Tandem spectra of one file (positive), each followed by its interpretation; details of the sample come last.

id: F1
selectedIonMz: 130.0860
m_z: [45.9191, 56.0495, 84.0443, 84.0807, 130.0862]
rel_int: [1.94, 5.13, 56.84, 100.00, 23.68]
assignment: [null, "C3H6N+", "C4H6NO+", "C5H10N+", "C6H12NO2+ (precursor)"]
Tentatively Pipecolic acid, O=C(O)C1CCCCN1 (C6H11NO2, [M+H]+). Likely class: Carboxylic acids and derivatives. The spectrum may be mixed. Eluted at 1155 s. CE 50.
Candidates for C6H11NO2 [M+H]+, with the chance of each: 70% Pipecolic acid, O=C(O)C1CCCCN1; 30% something else

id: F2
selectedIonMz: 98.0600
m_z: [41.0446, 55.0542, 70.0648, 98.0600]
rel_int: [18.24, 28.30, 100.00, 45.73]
assignment: [null, "C4H7+", "C4H8N+", "C5H8NO+ (precursor)"]
Likely formula C5H7NO ([M+H]+, ion C5H8NO+). Eluted at 1156 s. CE 50.

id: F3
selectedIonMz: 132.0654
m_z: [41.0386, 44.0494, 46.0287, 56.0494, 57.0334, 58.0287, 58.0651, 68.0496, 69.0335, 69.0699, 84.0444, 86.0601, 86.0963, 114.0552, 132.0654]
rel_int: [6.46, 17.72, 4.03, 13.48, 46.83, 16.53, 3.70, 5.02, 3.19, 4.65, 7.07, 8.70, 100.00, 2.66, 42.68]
Ion formula C5H10NO3+; adduct and structure open. The spectrum may be mixed. Eluted at 1156 s. CE 50.

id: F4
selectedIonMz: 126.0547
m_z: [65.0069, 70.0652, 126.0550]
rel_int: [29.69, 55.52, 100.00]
assignment: [null, "C4H8N+", "C6H8NO2+ (precursor)"]
Ion formula C6H8NO2+; adduct and structure open. A better scan would help confirm this. Eluted at 1155 s. CE 50.

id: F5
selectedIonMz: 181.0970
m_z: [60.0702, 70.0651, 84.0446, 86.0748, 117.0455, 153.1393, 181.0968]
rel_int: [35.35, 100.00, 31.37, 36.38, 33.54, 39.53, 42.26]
assignment: [null, "C4H8N+", "C4H6NO+", null, "C7H5N2+", null, "C9H13N2O2+ (precursor)"]
Ion formula C9H13N2O2+; adduct and structure open. A better scan would help confirm this. The spectrum may be mixed. Eluted at 1155 s. CE 50.

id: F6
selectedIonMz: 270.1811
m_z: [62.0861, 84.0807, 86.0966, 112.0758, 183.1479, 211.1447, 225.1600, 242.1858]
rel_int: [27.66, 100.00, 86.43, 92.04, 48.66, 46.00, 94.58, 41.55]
assignment: [null, "C5H10N+", "C5H12N+", "C6H10NO+", null, "C11H19N2O2+", "C12H21N2O2+", "C12H24N3O2+"]
Tentative composition C13H24N3O3+. Eluted at 1156 s. CE 50.

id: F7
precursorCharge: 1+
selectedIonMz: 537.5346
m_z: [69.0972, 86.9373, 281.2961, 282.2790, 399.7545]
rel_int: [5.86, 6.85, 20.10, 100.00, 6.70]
assignment: [null, null, null, "C18H36NO+", null]
Tentatively N-[2-(hexadecanoylamino)ethyl]hexadecanamide, CCCCCCCCCCCCCCCC(=O)NCCNC(=O)CCCCCCCCCCCCCCC or a related isomer (C34H68N2O2, [M+H]+). Likely class: Fatty Acyls. Eluted at 1154 s. CE 50.
Candidates for C34H68N2O2 [M+H]+, with the chance of each: 53% N-[2-(hexadecanoylamino)ethyl]hexadecanamide, CCCCCCCCCCCCCCCC(=O)NCCNC(=O)CCCCCCCCCCCCCCC; 9% 2-hexyl-N-[2-(2-hexyldecanoylamino)ethyl]decanamide, CCCCCCCCC(CCCCCC)C(=O)NCCNC(=O)C(CCCCCC)CCCCCCCC; 38% something else

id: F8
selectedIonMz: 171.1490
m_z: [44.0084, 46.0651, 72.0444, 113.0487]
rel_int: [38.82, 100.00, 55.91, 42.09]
assignment: [null, "C2H8N+", "C3H6NO+", null]
Likely formula C9H18N2O ([M+H]+, ion C9H19N2O+). Eluted at 1156 s. CE 50.

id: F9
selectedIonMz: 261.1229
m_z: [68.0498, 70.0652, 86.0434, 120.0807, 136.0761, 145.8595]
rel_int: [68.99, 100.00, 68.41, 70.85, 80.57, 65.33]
assignment: ["C4H6N+", "C4H8N+", null, "C8H10N+", "C8H10NO+", null]
Tentatively cyclo(tyrosyl-prolyl), O=C1NC(Cc2ccc(O)cc2)C(=O)N2CCCC12 or a related isomer (C14H16N2O3, [M+H]+). Likely class: Carboxylic acids and derivatives. Eluted at 1155 s. CE 50.
Candidates for C14H16N2O3 [M+H]+, with the chance of each: 13% cyclo(tyrosyl-prolyl), O=C1NC(Cc2ccc(O)cc2)C(=O)N2CCCC12; 4% O=C(O)C(Cc1ccccc1)NC(=O)C1CC=CN1 (in silico); 83% something else

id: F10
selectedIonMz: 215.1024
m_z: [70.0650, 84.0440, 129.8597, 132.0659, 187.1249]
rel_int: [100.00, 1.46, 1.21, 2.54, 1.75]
assignment: ["C4H8N+", null, null, null, null]
Likely formula C9H14N2O4 ([M+H]+, ion C9H15N2O4+). Likely class: Carboxylic acids and derivatives. The spectrum may be mixed. Eluted at 1156 s. CE 50.

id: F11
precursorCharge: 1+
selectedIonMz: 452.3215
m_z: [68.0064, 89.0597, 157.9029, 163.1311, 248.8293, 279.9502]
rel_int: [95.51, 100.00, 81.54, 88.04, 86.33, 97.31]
Tentative composition C22H46NO8+. A better scan would help confirm this. Much of the strong signal is not assigned to this ion. Eluted at 1156 s. CE 50.

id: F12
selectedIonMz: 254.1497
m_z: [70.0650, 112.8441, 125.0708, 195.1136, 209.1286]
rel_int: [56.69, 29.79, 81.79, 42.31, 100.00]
assignment: ["C4H8N+", null, "C6H9N2O+", null, "C11H17N2O2+"]
Tentative composition C12H20N3O3+. Eluted at 1156 s. CE 50.

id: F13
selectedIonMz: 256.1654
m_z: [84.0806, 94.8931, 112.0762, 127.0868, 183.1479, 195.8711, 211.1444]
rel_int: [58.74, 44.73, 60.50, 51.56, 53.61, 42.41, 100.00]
assignment: ["C5H10N+", null, "C6H10NO+", "C6H11N2O+", null, null, "C11H19N2O2+"]
Tentative composition C12H22N3O3+. Eluted at 1156 s. CE 50.

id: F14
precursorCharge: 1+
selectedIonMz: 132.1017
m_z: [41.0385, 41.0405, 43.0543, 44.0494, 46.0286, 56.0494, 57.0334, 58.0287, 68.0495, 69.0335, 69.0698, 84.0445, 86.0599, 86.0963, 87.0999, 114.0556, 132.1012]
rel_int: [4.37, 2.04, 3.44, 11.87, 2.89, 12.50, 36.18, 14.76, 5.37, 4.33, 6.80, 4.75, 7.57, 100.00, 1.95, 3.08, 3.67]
assignment: ["C3H5+", null, null, "C2H6N+", null, "C3H6N+", "C3H5O+", "C2H4NO+", "C4H6N+", "C4H5O+", "C5H9+", "C4H6NO+", "C4H8NO+", "C5H12N+", null, null, "C6H14NO2+ (precursor)"]
[M+H]+ of C6H13NO2; probably Leucine, CC(C)CC(N)C(=O)O or a near isomer. Likely class: Carboxylic acids and derivatives. Eluted at 1155 s. CE 50.
Candidates for C6H13NO2 [M+H]+, with the chance of each: 83% Leucine, CC(C)CC(N)C(=O)O; 17% something else

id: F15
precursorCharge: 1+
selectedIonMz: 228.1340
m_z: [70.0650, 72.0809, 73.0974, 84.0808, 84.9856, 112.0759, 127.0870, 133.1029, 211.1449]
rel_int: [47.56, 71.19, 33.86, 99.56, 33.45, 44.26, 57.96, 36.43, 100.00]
assignment: ["C4H8N+", "C4H10N+", null, "C5H10N+", null, "C6H10NO+", "C6H11N2O+", null, null]
Ion formula C10H18N3O3+; adduct and structure open. This ion alone may not settle the call. The spectrum may be mixed. Eluted at 1155 s. CE 50.

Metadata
Organism or sample type: Escherichia coli
Instrument: Thermo Orbitrap Exploris 240
Time: 4 h
Strain: clinical isolate
Dose: 4x MIC
Material: culture supernatant
Project: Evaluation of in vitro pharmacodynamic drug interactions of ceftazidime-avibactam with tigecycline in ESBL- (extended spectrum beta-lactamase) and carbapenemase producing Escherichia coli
